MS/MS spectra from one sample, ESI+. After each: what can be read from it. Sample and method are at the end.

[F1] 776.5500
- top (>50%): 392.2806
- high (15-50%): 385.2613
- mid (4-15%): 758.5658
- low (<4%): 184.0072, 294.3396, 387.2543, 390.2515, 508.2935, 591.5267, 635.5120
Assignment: Best ion formula, uncertain: C45H79NO7P+. A better scan would help confirm this. Estimated probability 0.75. RT = 2917 s

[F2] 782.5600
- top (>50%): 184.0180, 641.5598 [C39H78O4P+], 723.5140 [C41H74NO7P+•]
- high (15-50%): 599.5040 [C42H65NO+•], 627.5365
- low (<4%): 184.9274, 496.3234, 526.4438, 577.6421, 639.6447, 640.6846, 642.4061, 722.5044, 724.5518
Assignment: Best ion formula, uncertain: C44H81NO8P+. A better scan would help confirm this. Estimated probability 0.70. RT = 2927 s

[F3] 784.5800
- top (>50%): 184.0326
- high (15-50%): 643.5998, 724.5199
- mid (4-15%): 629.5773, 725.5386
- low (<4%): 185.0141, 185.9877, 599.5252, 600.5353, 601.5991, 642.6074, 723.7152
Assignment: Best ion formula, uncertain: C44H83NO8P+. RT = 2933 s

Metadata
Sample origin: Homo sapiens
Mass spectrometer: LTQ Orbitrap Velos
Preparation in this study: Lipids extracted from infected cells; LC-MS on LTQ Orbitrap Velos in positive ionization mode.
Run details: time: 0 h post-infection; material: cells; treatment: mock infection; strain: 2B4; dose: MOI 5; method: lipidomics, positive ionization, LTQ Orbitrap Velos
Data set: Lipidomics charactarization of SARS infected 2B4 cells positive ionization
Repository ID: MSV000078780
